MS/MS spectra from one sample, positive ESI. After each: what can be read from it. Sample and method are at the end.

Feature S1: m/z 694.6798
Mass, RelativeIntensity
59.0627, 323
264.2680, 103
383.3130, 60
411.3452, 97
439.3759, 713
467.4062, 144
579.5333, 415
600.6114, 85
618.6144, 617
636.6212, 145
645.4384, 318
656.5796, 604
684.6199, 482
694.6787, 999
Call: Reads as inorganic or metal-containing ion. A better scan would help confirm this. Estimated probability 0.78. Retention 8.7 min.

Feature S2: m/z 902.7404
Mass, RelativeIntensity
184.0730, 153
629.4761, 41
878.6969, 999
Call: The ion is C55H100NO8+. A better scan would help confirm this. Some main peaks are unassigned, so the spectrum may be mixed. Retention 8.8 min.

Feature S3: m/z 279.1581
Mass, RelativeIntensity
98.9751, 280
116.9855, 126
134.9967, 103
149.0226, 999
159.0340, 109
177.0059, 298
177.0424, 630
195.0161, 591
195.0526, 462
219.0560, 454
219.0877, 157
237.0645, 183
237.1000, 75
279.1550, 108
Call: The ion is C16H23O4+. Possibly formed in the source. Some main peaks are unassigned, so the spectrum may be mixed. Retention 8.8 min.

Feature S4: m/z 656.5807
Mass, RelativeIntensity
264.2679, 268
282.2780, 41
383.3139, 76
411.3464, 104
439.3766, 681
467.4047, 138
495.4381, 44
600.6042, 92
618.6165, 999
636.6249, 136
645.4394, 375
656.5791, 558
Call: The ion is C39H78NO6+. Some main peaks are unassigned, so the spectrum may be mixed. Retention 8.7 min.

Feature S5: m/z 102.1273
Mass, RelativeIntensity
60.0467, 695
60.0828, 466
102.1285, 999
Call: Best ion formula, uncertain: C6H16N+. Some main peaks are unassigned, so the spectrum may be mixed. Retention 8.7 min.

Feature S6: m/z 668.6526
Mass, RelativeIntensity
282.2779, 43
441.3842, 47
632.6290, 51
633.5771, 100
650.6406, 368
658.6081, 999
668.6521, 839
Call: The ion is C42H86NO4+. Retention 8.7 min.

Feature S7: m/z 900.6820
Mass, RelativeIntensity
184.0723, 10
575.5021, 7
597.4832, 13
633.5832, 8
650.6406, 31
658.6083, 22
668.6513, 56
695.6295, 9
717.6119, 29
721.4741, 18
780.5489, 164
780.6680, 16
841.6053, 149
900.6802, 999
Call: Best ion formula, uncertain: C52H96NNaO7P+. A better scan would help confirm this. Estimated probability 0.70. Retention 8.7 min.
Peaks:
  650.6406 = C42H84NO3+
  668.6513 = C42H86NO4+
  841.6053 = C49H87NaO7P+ (C3H9N lost)
  900.6802 = C52H96NNaO7P+ precursor

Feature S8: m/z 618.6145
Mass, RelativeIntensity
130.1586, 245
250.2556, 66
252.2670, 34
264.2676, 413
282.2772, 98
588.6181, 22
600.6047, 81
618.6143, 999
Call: Best ion formula, uncertain: C41H80NO2+. A better scan would help confirm this. Estimated probability 0.70. Retention 8.7 min.
Peaks:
  130.1586 = C8H20N+
  252.2670 = C17H34N+
  264.2676 = C18H34N+
  282.2772 = C18H36NO+
  600.6047 = C41H78NO+ (H2O lost)
  618.6143 = C41H80NO2+ precursor

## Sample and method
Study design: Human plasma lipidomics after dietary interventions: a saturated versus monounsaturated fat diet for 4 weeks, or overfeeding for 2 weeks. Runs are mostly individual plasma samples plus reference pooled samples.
Run type: pooled QC
Title: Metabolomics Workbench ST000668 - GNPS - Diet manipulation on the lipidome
Tags: Metabolomics Workbench, ST000668, MS analysis
MassIVE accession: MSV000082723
